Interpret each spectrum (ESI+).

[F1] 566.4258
[114.091, 0.06] [C6H12NO+]
[209.164, 0.20] [C12H21N2O+]
[226.190, 0.04] [C12H24N3O+]
[228.158, 0.08] [C12H22NO3+]
[322.247, 0.27] [C18H32N3O2+]
[323.253, 0.05]
[339.273, 0.06] [C18H35N4O2+]
[340.254, 0.03]
[341.241, 0.09] [C18H33N2O4+]
[435.330, 0.30] [C24H43N4O3+]
[436.334, 0.08]
[453.341, 0.12] [C24H45N4O4+]
[454.344, 0.03]
[548.414, 0.79] [C30H54N5O4+ (H2O lost)]
[549.417, 0.28]
[550.420, 0.03]
[566.424, 1.00] [C30H56N5O5+ precursor]
Result: C30H56N5O5+; most likely C30H55N5O5 as [M+H]+. No structure assigned. Confidence 0.85. Retention time: 260 s.
Structure candidates for C30H55N5O5 [M+H]+, most likely first: O=C1CCCCCNC(=O)CCCCCNC(=O)CCCCCNC(=O)CCCCCNC(=O)CCCCCN1 (45%); none of these (55%)

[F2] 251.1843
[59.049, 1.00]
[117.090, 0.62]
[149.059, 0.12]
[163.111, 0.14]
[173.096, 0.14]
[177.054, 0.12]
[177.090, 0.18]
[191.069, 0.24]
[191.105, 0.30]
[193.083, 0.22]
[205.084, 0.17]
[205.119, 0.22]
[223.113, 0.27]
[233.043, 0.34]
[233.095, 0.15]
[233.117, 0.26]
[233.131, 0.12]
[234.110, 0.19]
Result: C12H27O5+; most likely C12H26O5 as [M+H]+. No structure assigned. Retention time: 246 s.

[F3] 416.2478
[89.059, 0.25] [C4H9O2+]
[117.054, 1.00] [C5H9O3+]
[133.085, 0.28] [C6H13O3+]
[161.080, 0.12] [C7H13O4+]
[177.111, 0.07] [C8H17O4+]
Result: Likely COC(=O)COCCOCCOCCOCCOCCOCCOCCO (C17H34O10, [M+NH4]+). Class: Carboxylic acids and derivatives. Confidence 0.70. Retention time: 234 s.
Structure candidates for C17H34O10 [M+NH4]+, most likely first: COC(=O)COCCOCCOCCOCCOCCOCCOCCO (70%); O=C(O)CCOCCOCCOCCOCCOCCOCCOCCO (4%); none of these (26%)

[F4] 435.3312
[114.091, 0.20] [C6H12NO+]
[209.164, 0.22] [C12H21N2O+]
[226.190, 0.14] [C12H24N3O+]
[321.263, 0.04] [C18H33N4O+]
[322.247, 0.59] [C18H32N3O2+]
[323.251, 0.12]
[339.274, 0.08]
[377.177, 0.63]
[378.180, 0.11]
[435.329, 1.00] [C24H43N4O3+ precursor]
Result: Best ion formula, uncertain: C24H43N4O3+. May be an in-source fragment. Confidence 0.85. Retention time: 238 s.

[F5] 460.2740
[89.059, 0.28] [C4H9O2+]
[117.054, 1.00] [C5H9O3+]
[118.057, 0.06]
[133.085, 0.29] [C6H13O3+]
[161.080, 0.12] [C7H13O4+]
[177.111, 0.06] [C8H17O4+]
Result: Likely COC(=O)COCCOCCOCCOCCOCCOCCOCCOCCO (C19H38O11, [M+NH4]+). Class: Carboxylic acids and derivatives. Confidence 0.74. Retention time: 248 s.
Structure candidates for C19H38O11 [M+NH4]+, most likely first: COC(=O)COCCOCCOCCOCCOCCOCCOCCOCCO (74%); O=C(O)CCOCCOCCOCCOCCOCCOCCOCCOCCO (5%); none of these (21%)

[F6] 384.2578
[117.054, 1.00] [C5H9O3+]
[118.057, 0.06]
[161.080, 0.10] [C7H13O4+]
[242.174, 0.06]
[299.145, 0.06]
[311.145, 0.15]
[353.155, 0.12]
Result: Best ion formula, uncertain: C17H38NO8+. Confidence 0.51. Retention time: 255 s.

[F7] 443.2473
[73.958, 0.07]
[89.060, 0.20] [C4H9O2+]
[117.054, 1.00] [C5H9O3+]
[121.921, 0.07]
[133.085, 0.09] [C6H13O3+]
[152.019, 0.07]
[173.934, 0.08]
[188.848, 0.08]
[267.774, 0.08]
[271.230, 0.07]
[369.137, 0.08]
[370.157, 0.08]
[425.204, 0.08]
[434.915, 0.09]
Result: Best ion formula, uncertain: C19H39O11+. Confidence 0.65. Retention time: 249 s.
Structure candidates for C19H38O11 [M+H]+, most likely first: O=C(O)CCOCCOCCOCCOCCOCCOCCOCCOCCO (46%); none of these (54%)

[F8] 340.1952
[88.038, 0.16]
[95.085, 0.05] [C7H11+]
[103.075, 0.06] [C5H11O2+]
[117.054, 1.00] [C5H9O3+]
[155.105, 0.05] [C9H15O2+]
[161.080, 0.07] [C7H13O4+]
[202.121, 0.05]
[203.105, 0.05]
[209.164, 0.13]
[227.174, 0.12]
[248.126, 0.08]
[262.142, 0.07]
[280.153, 0.44]
[281.156, 0.07]
[308.146, 0.05]
[322.162, 0.06]
[322.247, 0.45]
[323.251, 0.08]
Result: Tentatively CCOC(=O)CCOCCOCCOCCOCC(=O)OC or a related isomer (C14H26O8, [M+NH4]+). Confidence 0.51. Retention time: 237 s.
Structure candidates for C14H26O8 [M+NH4]+, most likely first: CCOC(=O)CCOCCOCCOCCOCC(=O)OC (35%); CCOC(=O)CCOCCOCCOCCOCCC(=O)O (6%); none of these (59%)

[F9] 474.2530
[103.038, 0.44] [C4H7O3+]
[103.074, 0.06] [C5H11O2+]
[117.054, 1.00] [C5H9O3+]
[133.085, 0.06] [C6H13O3+]
[147.064, 0.07] [C6H11O4+]
[161.080, 0.14] [C7H13O4+]
Result: Likely COC(=O)COCCOCCOCCOCCOCCOCCOCCOCC(=O)O (C19H36O12, [M+NH4]+). Class: Carboxylic acids and derivatives. Confidence 0.72. Retention time: 251 s.
Structure candidates for C19H36O12 [M+NH4]+, most likely first: COC(=O)COCCOCCOCCOCCOCCOCCOCCOCC(=O)O (72%); none of these (28%)

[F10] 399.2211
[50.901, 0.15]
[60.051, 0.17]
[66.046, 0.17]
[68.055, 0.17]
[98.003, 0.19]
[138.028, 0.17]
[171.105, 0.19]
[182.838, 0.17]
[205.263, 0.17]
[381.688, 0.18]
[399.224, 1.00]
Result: Best ion formula, uncertain: C17H35O10+. A better scan would help confirm this. Retention time: 234 s.

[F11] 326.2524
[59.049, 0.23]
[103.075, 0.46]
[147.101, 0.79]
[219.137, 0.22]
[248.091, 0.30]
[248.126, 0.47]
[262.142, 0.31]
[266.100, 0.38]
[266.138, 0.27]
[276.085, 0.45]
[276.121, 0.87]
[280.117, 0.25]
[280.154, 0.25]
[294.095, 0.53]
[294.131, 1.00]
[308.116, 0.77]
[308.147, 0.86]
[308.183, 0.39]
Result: Best ion formula, uncertain: C15H36NO6+. The call may need more than this one scan. Retention time: 245 s.

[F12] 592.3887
[87.043, 0.24] [C4H7O2+]
[89.059, 0.51] [C4H9O2+]
[101.060, 0.06] [C5H9O2+]
[103.039, 0.08] [C4H7O3+]
[113.059, 0.07] [C6H9O2+]
[117.053, 0.12] [C5H9O3+]
[129.054, 0.06] [C6H9O3+]
[133.085, 0.50] [C6H13O3+]
[143.070, 0.05] [C7H11O3+]
[152.070, 0.04] [C8H10NO2+]
[159.065, 0.05] [C7H11O4+]
[177.112, 0.09]
[182.189, 1.00] [C12H24N+]
[212.199, 0.11] [C13H26NO+]
[331.169, 0.13]
Result: Best ion formula, uncertain: C26H58NO13+. A better scan would help confirm this. Confidence 0.74. Retention time: 243 s.

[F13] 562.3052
[59.049, 0.06] [C3H7O+]
[87.043, 0.12] [C4H7O2+]
[89.059, 0.11] [C4H9O2+]
[99.044, 0.09] [C5H7O2+]
[103.038, 0.48] [C4H7O3+]
[103.075, 0.06] [C5H11O2+]
[107.084, 0.04] [C8H11+]
[117.054, 1.00] [C5H9O3+]
[131.070, 0.09] [C6H11O3+]
[133.085, 0.19] [C6H13O3+]
[147.065, 0.08] [C6H11O4+]
[161.080, 0.14] [C7H13O4+]
[193.085, 0.04] [C11H13O3+]
[343.160, 0.05]
[419.110, 0.09]
[500.236, 0.05]
[530.208, 0.08]
[544.224, 0.15]
Result: Tentatively COC(=O)COCCOCCOCCOCCOCCOCCOCCOCCOCCOCC(=O)O (C23H44O14, [M+NH4]+). Class: Carboxylic acids and derivatives. Confidence 0.60. Retention time: 275 s.
Structure candidates for C23H44O14 [M+NH4]+, most likely first: COC(=O)COCCOCCOCCOCCOCCOCCOCCOCCOCCOCC(=O)O (60%); none of these (40%)

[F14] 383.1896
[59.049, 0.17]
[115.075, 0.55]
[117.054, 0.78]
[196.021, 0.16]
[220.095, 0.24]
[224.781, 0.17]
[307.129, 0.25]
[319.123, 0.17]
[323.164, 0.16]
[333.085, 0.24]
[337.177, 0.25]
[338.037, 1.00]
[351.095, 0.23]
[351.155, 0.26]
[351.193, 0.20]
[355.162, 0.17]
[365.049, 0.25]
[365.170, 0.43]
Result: Fragments with one fitting formula: 117.054 C5H9O3+, 59.049 C3H7O+. Formula: undetermined. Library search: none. Retention time: 271 s.

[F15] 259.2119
[60.055, 0.10]
[114.065, 0.34] [C4H8N3O+]
[168.137, 0.46] [C10H18NO+ (C2H9N3O lost)]
[200.163, 0.23] [C11H22NO2+ (CH5N3 lost)]
[210.159, 0.20] [C11H20N3O+ (CH7NO lost)]
[227.084, 1.00]
[228.086, 0.07]
[242.186, 0.06]
[259.211, 0.47] [C12H27N4O2+ precursor]
Result: C12H27N4O2+; most likely C12H26N4O2 as [M+H]+. No structure assigned. Class: Carboxylic acids and derivatives. Confidence 0.73. Retention time: 265 s.

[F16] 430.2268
[99.043, 0.04] [C5H7O2+]
[101.059, 0.04] [C5H9O2+]
[103.038, 0.27] [C4H7O3+]
[103.074, 0.06] [C5H11O2+]
[113.058, 0.04] [C6H9O2+]
[115.074, 0.04] [C6H11O2+]
[117.054, 0.61] [C5H9O3+]
[131.070, 0.04] [C6H11O3+]
[133.085, 0.04] [C6H13O3+]
[161.080, 0.10] [C7H13O4+]
[294.110, 0.04]
[371.155, 0.04]
[385.134, 0.05]
[398.128, 0.05]
[412.142, 0.06]
[412.180, 0.07]
[413.164, 0.06]
[430.224, 1.00] [C17H36NO11+ precursor]
Result: Tentatively COC(=O)COCCOCCOCCOCCOCCOCCOCC(=O)O (C17H32O11, [M+NH4]+). Class: Carboxylic acids and derivatives. A better scan would help confirm this. Confidence 0.69. Retention time: 241 s.
Structure candidates for C17H32O11 [M+NH4]+, most likely first: COC(=O)COCCOCCOCCOCCOCCOCCOCC(=O)O (69%); none of these (31%)

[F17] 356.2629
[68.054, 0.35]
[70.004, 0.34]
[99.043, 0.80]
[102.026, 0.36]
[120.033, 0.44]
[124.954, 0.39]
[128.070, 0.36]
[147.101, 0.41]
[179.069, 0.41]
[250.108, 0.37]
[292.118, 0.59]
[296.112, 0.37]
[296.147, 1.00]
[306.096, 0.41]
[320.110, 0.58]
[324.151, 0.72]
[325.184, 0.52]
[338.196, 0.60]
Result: Best ion formula, uncertain: C16H38NO7+. A better scan would help confirm this. Retention time: 228 s.

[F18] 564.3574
[87.043, 0.12] [C4H7O2+]
[89.059, 1.00] [C4H9O2+]
[93.068, 0.04] [C7H9+]
[115.074, 0.07] [C6H11O2+]
[131.069, 0.06] [C6H11O3+]
[133.085, 0.95] [C6H13O3+]
[136.075, 0.14]
[158.078, 0.04]
[177.111, 0.25] [C8H17O4+]
[177.162, 0.07] [C13H21+]
[182.189, 0.68] [C12H24N+]
[206.115, 0.04] [C12H16NO2+]
[212.200, 0.17] [C13H26NO+]
[223.107, 0.06]
[302.100, 0.04]
[451.323, 0.09] [C23H47O8+]
[546.169, 0.09]
[546.232, 0.09]
Result: Best ion formula, uncertain: C24H54NO13+. Class: Organooxygen compounds. Confidence 0.89. Retention time: 242 s.

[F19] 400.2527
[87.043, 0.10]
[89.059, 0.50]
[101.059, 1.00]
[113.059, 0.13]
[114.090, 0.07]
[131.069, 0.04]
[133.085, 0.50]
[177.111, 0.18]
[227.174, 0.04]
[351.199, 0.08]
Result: Candidate ion formulas, none certain: C17H38NO9+ 0.87. If C17H38NO9+: assigned ions: 351.199 C16H31O8+, 177.111 C8H17O4+, 133.085 C6H13O3+, 131.069 C6H11O3+, 113.059 C6H9O2+, 101.059 C5H9O2+, 89.059 C4H9O2+, 87.043 C4H7O2+. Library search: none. Retention time: 268 s.

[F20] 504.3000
[87.043, 0.06] [C4H7O2+]
[89.059, 0.29] [C4H9O2+]
[117.054, 1.00] [C5H9O3+]
[118.057, 0.04]
[133.085, 0.30] [C6H13O3+]
[161.080, 0.13] [C7H13O4+]
[177.111, 0.06] [C8H17O4+]
Result: Likely COC(=O)COCCOCCOCCOCCOCCOCCOCCOCCOCCO (C21H42O12, [M+NH4]+). Class: Carboxylic acids and derivatives. Confidence 0.79. Retention time: 260 s.
Structure candidates for C21H42O12 [M+NH4]+, most likely first: COC(=O)COCCOCCOCCOCCOCCOCCOCCOCCOCCO (79%); none of these (21%)

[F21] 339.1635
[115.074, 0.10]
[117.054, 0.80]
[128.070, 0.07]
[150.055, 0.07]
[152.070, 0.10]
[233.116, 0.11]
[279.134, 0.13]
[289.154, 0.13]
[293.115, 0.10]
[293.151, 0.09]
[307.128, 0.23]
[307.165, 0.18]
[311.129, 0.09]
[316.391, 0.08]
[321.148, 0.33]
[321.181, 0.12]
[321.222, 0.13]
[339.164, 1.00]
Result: Best ion formula, uncertain: C14H27O9+. A better scan would help confirm this. Retention time: 257 s.

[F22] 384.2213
[117.054, 1.00] [C5H9O3+]
[118.057, 0.05]
[161.080, 0.11] [C7H13O4+]
[384.220, 0.13] [C16H34NO9+ precursor]
Result: Tentatively CCOC(=O)CCOCCOCCOCCOCCOCC(=O)OC (C16H30O9, [M+NH4]+). Class: Carboxylic acids and derivatives. Confidence 0.66. Retention time: 256 s.
Structure candidates for C16H30O9 [M+NH4]+, most likely first: CCOC(=O)CCOCCOCCOCCOCCOCC(=O)OC (66%); none of these (34%)

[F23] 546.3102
[84.080, 0.04]
[86.095, 0.06]
[87.043, 0.09] [C4H7O2+]
[89.059, 0.10] [C4H9O2+]
[95.048, 0.06] [C6H7O+]
[99.043, 0.07] [C5H7O2+]
[101.059, 0.07] [C5H9O2+]
[103.038, 0.48] [C4H7O3+]
[103.075, 0.04] [C5H11O2+]
[117.054, 1.00] [C5H9O3+]
[131.070, 0.07] [C6H11O3+]
[133.085, 0.14] [C6H13O3+]
[161.080, 0.17] [C7H13O4+]
[186.090, 0.05] [C12H12NO+]
[231.798, 0.04]
[510.211, 0.09]
[514.205, 0.12]
[528.203, 0.14]
Result: C23H48NO13+; most likely C23H44O13 as [M+NH4]+. No structure assigned. Class: Carboxylic acids and derivatives. Confidence 0.89. Retention time: 264 s.
Structure candidates for C23H44O13 [M+NH4]+, most likely first: COC(=O)CCOCCOCCOCCOCCOCCOCCOCCOCCOCC(=O)OC (33%); COC(=O)CCOCCOCCOCCOCCOCCOCCOCCOCCOCCC(=O)O (9%); COC(=O)COCCOCCOCCOCCOCCOCCOCCOCCOCCOC(C)=O (5%); O=CCOCCOCCOCCOCCOCCOCCOCCOCCOCCOCCC(=O)O (3%); none of these (50%)

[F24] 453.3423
[114.091, 0.02] [C6H12NO+]
[209.164, 0.08] [C12H21N2O+]
[210.167, 0.02]
[226.190, 0.01] [C12H24N3O+]
[227.174, 0.01] [C12H23N2O2+]
[228.158, 0.03] [C12H22NO3+]
[322.247, 0.14] [C18H32N3O2+]
[323.250, 0.06]
[340.256, 0.03] [C18H34N3O3+]
[341.263, 0.01]
[435.331, 0.29] [C24H43N4O3+ (H2O lost)]
[436.334, 0.25]
[437.336, 0.02]
[453.341, 1.00] [C24H45N4O4+ precursor]
Result: Tentatively O=C1CCCCCNC(=O)CCCCCNC(=O)CCCCCNC(=O)CCCCCN1 (C24H44N4O4, [M+H]+). Class: Lactams. Confidence 0.65. Retention time: 235 s.
Structure candidates for C24H44N4O4 [M+H]+, most likely first: O=C1CCCCCNC(=O)CCCCCNC(=O)CCCCCNC(=O)CCCCCN1 (65%); none of these (35%)

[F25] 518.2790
[59.049, 0.04] [C3H7O+]
[89.059, 0.05] [C4H9O2+]
[103.038, 0.46] [C4H7O3+]
[103.075, 0.05] [C5H11O2+]
[117.054, 1.00] [C5H9O3+]
[118.057, 0.06]
[133.085, 0.06] [C6H13O3+]
[147.064, 0.07] [C6H11O4+]
[161.080, 0.13] [C7H13O4+]
Result: Tentatively COC(=O)COCCOCCOCCOCCOCCOCCOCCOCCOCC(=O)O (C21H40O13, [M+NH4]+). Class: Carboxylic acids and derivatives. Confidence 0.67. Retention time: 262 s.
Structure candidates for C21H40O13 [M+NH4]+, most likely first: COC(=O)COCCOCCOCCOCCOCCOCCOCCOCCOCC(=O)O (67%); none of these (33%)

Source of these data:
Source given for the study: environmental samples
Instrument: LTQ Orbitrap Elite
Run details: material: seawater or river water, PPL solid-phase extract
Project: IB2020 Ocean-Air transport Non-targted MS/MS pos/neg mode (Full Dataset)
